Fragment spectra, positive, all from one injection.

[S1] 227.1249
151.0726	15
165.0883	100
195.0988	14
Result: Ion formula probably C8H15N6O2+. This ion alone may not settle the call. Estimated probability 0.69. Retention time: 3.1 min.
Annotated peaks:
- 165.0883: C6H9N6+ (loss of C2H6O2)
- 195.0988: C7H11N6O+ (loss of CH4O)

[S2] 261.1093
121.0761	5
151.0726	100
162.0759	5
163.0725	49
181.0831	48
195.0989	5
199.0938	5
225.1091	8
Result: Ion formula probably C13H18NaO4+. This ion alone may not settle the call. Estimated probability 0.83. Retention time: 3.2 min.
Annotated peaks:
- 151.0726: C7H12NaO2+
- 163.0725: C8H12NaO2+ (loss of C5H6O2)
- 181.0831: C8H14NaO3+ (loss of C5H4O)
- 195.0989: C9H16NaO3+ (loss of C4H2O)

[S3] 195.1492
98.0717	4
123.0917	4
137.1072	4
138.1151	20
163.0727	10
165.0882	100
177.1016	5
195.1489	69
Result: Ion formula probably C11H19N2O+. This spectrum alone may not be enough to confirm it. Retention time: 3.2 min.

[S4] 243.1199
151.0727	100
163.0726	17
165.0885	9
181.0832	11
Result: Ion formula probably C8H15N6O3+. Estimated probability 0.61. Retention time: 3.2 min.
Annotated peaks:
- 163.0726: C6H7N6+ (loss of C2H8O3)
- 165.0885: C6H9N6+ (loss of C2H6O3)
- 181.0832: C6H9N6O+ (loss of C2H6O2)

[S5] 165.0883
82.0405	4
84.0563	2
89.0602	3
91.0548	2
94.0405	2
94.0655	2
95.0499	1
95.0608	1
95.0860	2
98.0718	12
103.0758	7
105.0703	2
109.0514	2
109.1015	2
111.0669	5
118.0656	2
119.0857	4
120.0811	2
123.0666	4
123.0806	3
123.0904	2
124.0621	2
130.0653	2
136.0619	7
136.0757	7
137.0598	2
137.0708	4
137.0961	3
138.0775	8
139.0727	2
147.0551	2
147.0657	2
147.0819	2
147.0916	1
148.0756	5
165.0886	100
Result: Composition C6H9N6+; not identified further. This scan alone may not settle the call. Retention time: 3.2 min.

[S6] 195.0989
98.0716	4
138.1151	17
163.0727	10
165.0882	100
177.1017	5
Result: Losses from the precursor: CH2O to 165.0882, CH4O to 163.0727. Retention time: 3.2 min.

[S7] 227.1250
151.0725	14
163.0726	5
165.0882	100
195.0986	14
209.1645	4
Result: Ion formula probably C8H15N6O2+. This ion alone may not settle the call. Estimated probability 0.67. Retention time: 3.2 min.
Annotated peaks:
- 163.0726: C6H7N6+ (loss of C2H8O2)
- 165.0882: C6H9N6+ (loss of C2H6O2)
- 195.0986: C7H11N6O+ (loss of CH4O)

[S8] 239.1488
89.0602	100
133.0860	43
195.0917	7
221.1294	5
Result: Likely pentaethylene glycol, OCCOCCOCCOCCOCCO (C10H22O6, [M+H]+). Estimated probability 0.83. Retention time: 3.2 min.
Annotated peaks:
- 89.0602: C4H9O2+ (piece *CCOCCO)
- 133.0860: C6H13O3+ (piece *CCOCCOCCO)
Structure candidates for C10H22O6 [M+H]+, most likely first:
- pentaethylene glycol, OCCOCCOCCOCCOCCO 83%
- none of these 17%

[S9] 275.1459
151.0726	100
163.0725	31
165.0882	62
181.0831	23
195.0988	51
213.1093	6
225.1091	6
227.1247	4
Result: Ion formula probably C9H19N6O4+. Estimated probability 0.61. Retention time: 3.2 min.
Annotated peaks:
- 163.0725: C6H7N6+
- 165.0882: C6H9N6+
- 181.0831: C6H9N6O+ (loss of C3H10O3)
- 195.0988: C7H11N6O+ (loss of C2H8O3)
- 213.1093: C7H13N6O2+ (loss of C2H6O2)
- 225.1091: C8H13N6O2+ (loss of CH6O2)
- 227.1247: C8H15N6O2+ (loss of CH4O2)
Structure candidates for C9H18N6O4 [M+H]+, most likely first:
- COCN(CO)c1nc(N)nc(N(CO)COC)n1 (in silico) 9%
- COCN(COC)c1nc(N)nc(N(CO)CO)n1 7%
- COCNc1nc(NCOC)nc(N(CO)CO)n1 4%
- none of these 80%

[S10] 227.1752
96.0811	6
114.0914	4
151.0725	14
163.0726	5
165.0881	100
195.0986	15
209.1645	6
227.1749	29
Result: Ion formula probably C12H23N2O2+. This scan alone may not settle the call. Some main peaks are unassigned, so the spectrum may be mixed. Retention time: 3.2 min.

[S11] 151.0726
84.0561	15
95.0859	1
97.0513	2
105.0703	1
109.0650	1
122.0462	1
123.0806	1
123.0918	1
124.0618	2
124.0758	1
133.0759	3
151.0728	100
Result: Losses from the precursor: HCN to 124.0618. Fragments with one fitting formula: 109.0650 C7H9O+, 97.0513 C3H5N4+. Retention time: 3.2 min.

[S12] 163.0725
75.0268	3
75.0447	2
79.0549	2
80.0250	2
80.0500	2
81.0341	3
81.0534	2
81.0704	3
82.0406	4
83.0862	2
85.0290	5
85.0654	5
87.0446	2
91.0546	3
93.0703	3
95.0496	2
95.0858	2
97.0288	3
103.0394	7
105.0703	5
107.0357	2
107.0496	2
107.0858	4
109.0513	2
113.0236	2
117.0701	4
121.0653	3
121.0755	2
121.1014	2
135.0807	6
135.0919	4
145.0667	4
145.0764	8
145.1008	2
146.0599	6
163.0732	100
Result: Fragments with one fitting formula: 109.0513 C4H5N4+, 107.0858 C8H11+, 107.0496 C7H7O+, 107.0357 C4H3N4+, 103.0394 C4H7O3+, 97.0288 C5H5O2+, 95.0858 C7H11+, 95.0496 C6H7O+, 93.0703 C7H9+, 91.0546 C7H7+, 81.0704 C6H9+. Retention time: 3.3 min.

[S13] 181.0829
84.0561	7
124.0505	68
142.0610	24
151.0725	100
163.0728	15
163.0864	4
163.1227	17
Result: Candidate ion formulas, none certain: C6H9N6O+ (score 0.86, explains 51%). Top candidate: [M+H]+ of C6H8N6O. Under C6H9N6O+: peaks explained: 163.0728 C6H7N6+, 124.0505 C5H6N3O+, 84.0561 C3H6N3+. Losses from the precursor: H2O to 163.0728, CH2O to 151.0725. Retention time: 3.3 min.

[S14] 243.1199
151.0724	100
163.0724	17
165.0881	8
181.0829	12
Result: Ion formula probably C8H15N6O3+. Estimated probability 0.61. Retention time: 3.3 min.
Annotated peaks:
- 163.0724: C6H7N6+ (loss of C2H8O3)
- 165.0881: C6H9N6+ (loss of C2H6O3)
- 181.0829: C6H9N6O+ (loss of C2H6O2)

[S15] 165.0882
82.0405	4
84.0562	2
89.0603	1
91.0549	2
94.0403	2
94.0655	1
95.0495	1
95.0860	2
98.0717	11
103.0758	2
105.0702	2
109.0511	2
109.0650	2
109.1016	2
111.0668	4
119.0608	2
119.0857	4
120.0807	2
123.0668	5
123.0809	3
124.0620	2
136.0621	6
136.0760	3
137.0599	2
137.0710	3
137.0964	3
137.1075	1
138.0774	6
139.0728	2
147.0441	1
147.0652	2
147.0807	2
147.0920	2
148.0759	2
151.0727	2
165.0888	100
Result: Ion formula probably C6H9N6+. Estimated probability 0.67. Retention time: 3.3 min.
Annotated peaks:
- 82.0405: C3H4N3+ (loss of C3H5N3)
- 84.0562: C3H6N3+ (loss of C3H3N3)
- 94.0403: C4H4N3+ (loss of C2H5N3)
- 98.0717: C4H8N3+ (loss of C2HN3)
- 109.0511: C4H5N4+ (loss of C2H4N2)
- 111.0668: C4H7N4+ (loss of C2H2N2)
- 123.0668: C5H7N4+ (loss of CH2N2)
- 136.0621: C5H6N5+ (loss of CH3N)
- 138.0774: C5H8N5+ (loss of HCN)
- 165.0888: C6H9N6+ (precursor)

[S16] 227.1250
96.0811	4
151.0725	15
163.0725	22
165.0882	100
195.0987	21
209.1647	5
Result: Ion formula probably C8H15N6O2+. This ion alone may not settle the call. Estimated probability 0.68. Retention time: 3.3 min.
Annotated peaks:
- 163.0725: C6H7N6+ (loss of C2H8O2)
- 165.0882: C6H9N6+ (loss of C2H6O2)
- 195.0987: C7H11N6O+ (loss of CH4O)

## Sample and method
Source given for the study: environmental samples
Mass spectrometer: Q Exactive
Preparation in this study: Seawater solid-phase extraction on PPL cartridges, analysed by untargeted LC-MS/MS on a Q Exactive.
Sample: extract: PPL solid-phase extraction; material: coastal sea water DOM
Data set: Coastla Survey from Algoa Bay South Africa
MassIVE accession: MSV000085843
